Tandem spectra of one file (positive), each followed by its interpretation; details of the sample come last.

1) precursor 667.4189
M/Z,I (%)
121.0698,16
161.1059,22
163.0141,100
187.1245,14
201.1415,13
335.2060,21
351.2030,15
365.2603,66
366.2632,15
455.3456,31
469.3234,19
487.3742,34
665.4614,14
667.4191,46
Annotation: Unknown. Retention 284 s.

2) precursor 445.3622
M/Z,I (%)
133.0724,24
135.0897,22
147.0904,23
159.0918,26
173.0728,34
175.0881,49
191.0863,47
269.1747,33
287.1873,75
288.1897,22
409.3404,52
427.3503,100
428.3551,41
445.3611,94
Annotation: Precursor loses H2O to 427.3503, 2 H2O to 409.3404. By mass alone: 159.0918 C10H11N2+. Possible markers: 159.0918 (tryptophan immonium). Retention 331 s.

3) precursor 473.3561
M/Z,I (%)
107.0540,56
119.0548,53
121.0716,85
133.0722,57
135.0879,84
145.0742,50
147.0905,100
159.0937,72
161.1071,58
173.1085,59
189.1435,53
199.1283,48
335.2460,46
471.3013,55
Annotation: By mass alone: 161.1071 C10H13N2+. Retention 283 s.

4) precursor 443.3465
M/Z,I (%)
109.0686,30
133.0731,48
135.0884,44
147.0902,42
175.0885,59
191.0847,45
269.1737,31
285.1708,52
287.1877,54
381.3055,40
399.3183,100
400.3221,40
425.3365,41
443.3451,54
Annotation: Unassigned. Retention 290 s.

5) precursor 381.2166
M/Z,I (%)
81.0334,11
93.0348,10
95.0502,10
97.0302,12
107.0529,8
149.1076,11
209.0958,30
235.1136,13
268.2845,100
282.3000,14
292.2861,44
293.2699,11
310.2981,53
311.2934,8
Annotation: By mass alone: 149.1076 C9H13N2+, 81.0334 C5H5O+. Retention 328 s.

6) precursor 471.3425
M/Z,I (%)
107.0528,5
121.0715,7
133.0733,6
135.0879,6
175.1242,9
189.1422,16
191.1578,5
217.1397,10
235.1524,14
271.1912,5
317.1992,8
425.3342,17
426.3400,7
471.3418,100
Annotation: No annotation. Retention 308 s.

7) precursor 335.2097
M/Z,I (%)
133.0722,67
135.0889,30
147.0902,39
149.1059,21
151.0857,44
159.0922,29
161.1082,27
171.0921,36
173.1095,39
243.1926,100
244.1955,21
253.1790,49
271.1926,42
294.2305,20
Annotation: Precursor loses CH2O2 + H2O to 271.1926. By mass alone: 171.0921 C11H11N2+. Retention 308 s.

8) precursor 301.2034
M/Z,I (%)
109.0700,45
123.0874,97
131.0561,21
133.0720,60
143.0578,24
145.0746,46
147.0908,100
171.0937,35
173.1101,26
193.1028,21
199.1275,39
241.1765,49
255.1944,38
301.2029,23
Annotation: No annotation. Retention 305 s.

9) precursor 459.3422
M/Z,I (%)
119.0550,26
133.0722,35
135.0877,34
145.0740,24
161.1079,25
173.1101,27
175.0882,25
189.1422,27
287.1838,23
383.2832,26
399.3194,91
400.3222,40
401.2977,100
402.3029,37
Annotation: Precursor loses C2H4O2 to 399.3194. Retention 286 s.

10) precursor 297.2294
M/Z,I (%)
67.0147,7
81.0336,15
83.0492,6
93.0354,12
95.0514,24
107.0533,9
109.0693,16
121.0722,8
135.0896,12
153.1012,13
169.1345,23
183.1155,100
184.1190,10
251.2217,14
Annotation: By mass alone: 83.0492 C5H7O+, 81.0336 C5H5O+. Retention 323 s.

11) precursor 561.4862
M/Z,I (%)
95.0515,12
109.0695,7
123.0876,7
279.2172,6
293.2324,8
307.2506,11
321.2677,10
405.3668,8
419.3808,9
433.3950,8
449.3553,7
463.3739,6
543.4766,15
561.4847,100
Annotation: Unassigned. Retention 316 s.

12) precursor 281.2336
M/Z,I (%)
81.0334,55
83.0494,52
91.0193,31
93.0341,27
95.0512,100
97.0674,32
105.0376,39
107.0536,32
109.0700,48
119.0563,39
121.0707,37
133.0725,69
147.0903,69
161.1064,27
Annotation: By mass alone: 81.0334 C5H5O+. Retention 317 s.

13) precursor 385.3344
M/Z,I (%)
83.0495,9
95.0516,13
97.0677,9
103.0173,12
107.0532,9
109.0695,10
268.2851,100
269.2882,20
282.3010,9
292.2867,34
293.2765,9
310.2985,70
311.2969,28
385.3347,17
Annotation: By mass alone: 83.0495 C5H7O+. Retention 327 s.

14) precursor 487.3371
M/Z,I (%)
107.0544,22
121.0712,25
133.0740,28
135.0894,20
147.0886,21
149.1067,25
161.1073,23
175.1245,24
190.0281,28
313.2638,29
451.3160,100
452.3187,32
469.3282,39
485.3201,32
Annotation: Precursor loses 2 H2O to 451.3160. By mass alone: 161.1073 C10H13N2+. Retention 296 s.

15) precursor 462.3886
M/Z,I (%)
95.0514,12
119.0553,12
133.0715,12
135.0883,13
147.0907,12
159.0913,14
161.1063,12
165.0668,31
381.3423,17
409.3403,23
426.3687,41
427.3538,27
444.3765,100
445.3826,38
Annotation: Precursor loses H2O to 444.3765. By mass alone: 159.0913 C10H11N2+. Retention 333 s.

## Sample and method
Organism: Trachymyrmex septentrionalis and its fungal garden
Acquired on: impact HD
Sample: extract: dichloromethane:methanol 2:1; chamber: top; material: fungus garden; latitude and longitude as deposited: 34.69 N, 78.62 W
Dataset: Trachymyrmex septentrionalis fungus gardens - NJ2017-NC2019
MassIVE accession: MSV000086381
